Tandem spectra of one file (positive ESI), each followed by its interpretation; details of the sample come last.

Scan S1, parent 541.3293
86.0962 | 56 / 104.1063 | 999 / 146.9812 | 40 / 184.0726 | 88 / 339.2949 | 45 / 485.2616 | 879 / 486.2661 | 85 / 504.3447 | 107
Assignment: Low-mass fragments fit 104.1063 C5H14NO+, 86.0962 C5H12N+. Possible markers: 104.1063 (choline). RT = 410 s

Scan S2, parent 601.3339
98.9827 | 84 H4O4P+ / 107.0885 | 44 / 111.1156 | 65 C8H15+ / 117.0946 | 44 / 134.8866 | 52 / 155.0089 | 213 C3H8O5P+ / 173.0119 | 69 / 184.0784 | 70 / 185.0563 | 51 C5H14O5P+ / 211.2176 | 55 / 216.8566 | 45 / 261.0422 | 102 / 262.9819 | 61 / 285.2513 | 51 / 317.0472 | 48 / 335.0711 | 48 C9H20O11P+ / 341.2393 | 45 / 341.3044 | 999 C21H41O3+ / 342.3120 | 283 / 343.3195 | 82 C21H43O3+ / 391.3059 | 52 C21H43O6+
Assignment: Probably LPI 18:0, C27H53O12P, as [M+H]+. RT = 425 s

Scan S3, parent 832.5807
74.9049 | 54 / 81.0728 | 72 / 125.0052 | 56 / 146.9817 | 63 / 184.0718 | 999 / 185.0785 | 173 / 185.1301 | 59 / 358.2797 | 63 / 367.1845 | 71 C16H32O7P+ / 373.2070 | 80 / 501.0611 | 64 / 601.5062 | 57 / 603.5199 | 53 / 649.5112 | 64 / 651.5447 | 103 / 814.5461 | 55 / 832.5742 | 97 precursor
Assignment: Probably PC 40:7, C48H82NO8P, as [M+H]+. This scan alone may not settle the call. RT = 487 s

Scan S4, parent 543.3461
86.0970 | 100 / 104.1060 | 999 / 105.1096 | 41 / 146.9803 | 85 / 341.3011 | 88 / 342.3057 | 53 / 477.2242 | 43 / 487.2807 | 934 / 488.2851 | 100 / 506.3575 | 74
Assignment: Neutral losses: C4H8 to 487.2807. Low-mass fragments fit 104.1060 C5H14NO+, 86.0970 C5H12N+. Possible markers: 104.1060 (choline). RT = 442 s

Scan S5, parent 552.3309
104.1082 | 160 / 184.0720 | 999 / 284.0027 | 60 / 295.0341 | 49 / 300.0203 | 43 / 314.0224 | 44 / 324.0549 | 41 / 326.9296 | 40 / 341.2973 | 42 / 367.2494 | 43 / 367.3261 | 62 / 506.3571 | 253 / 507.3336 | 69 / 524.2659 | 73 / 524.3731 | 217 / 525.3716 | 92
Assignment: Likely formula C26H50NO9P ([M+H]+, ion C26H51NO9P+). This scan alone may not settle the call. RT = 443 s

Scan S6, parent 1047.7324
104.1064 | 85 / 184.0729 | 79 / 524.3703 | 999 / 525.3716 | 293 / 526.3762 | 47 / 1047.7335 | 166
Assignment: Composition C52H109N2O14P2+; not identified further. Much of the strong signal is not assigned to this ion. RT = 443 s

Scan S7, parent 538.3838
104.1052 | 124 / 105.1086 | 80 / 124.9992 | 51 C2H6O4P+ / 184.0727 | 999 / 204.0759 | 51 / 301.1125 | 72 / 343.1838 | 61 / 408.2387 | 46
Assignment: Probably LPC 19:0, C27H56NO7P, as [M+H]+. This scan alone may not settle the call. RT = 466 s

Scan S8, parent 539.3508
149.1320 | 61 C11H17+ / 283.2572 | 51 / 301.1228 | 97 C13H21N2O4S+ / 310.2914 | 54 / 409.2656 | 73 / 409.2958 | 77 / 437.2882 | 68 / 465.2758 | 93 C23H42N2NaO4S+ (loss of C4H10O) / 539.3490 | 999 precursor
Assignment: Best ion formula, uncertain: C27H52N2NaO5S+. Another ion of the same compound would help confirm this. RT = 501 s

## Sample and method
Source: Mus musculus
Acquired on: maXis
Study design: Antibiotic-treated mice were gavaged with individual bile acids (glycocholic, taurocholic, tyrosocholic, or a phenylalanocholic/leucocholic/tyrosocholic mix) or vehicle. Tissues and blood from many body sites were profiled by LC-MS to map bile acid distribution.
Treatment: gavage of Glycocholic acid
Health: healthy
Material: esophagus
Background: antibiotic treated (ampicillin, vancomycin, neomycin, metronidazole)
Method: C18 reverse phase, ESI positive, maXis Impact HD
Extract: methanol-water (7:3)
Study: Antibiotic Mice All Tissue
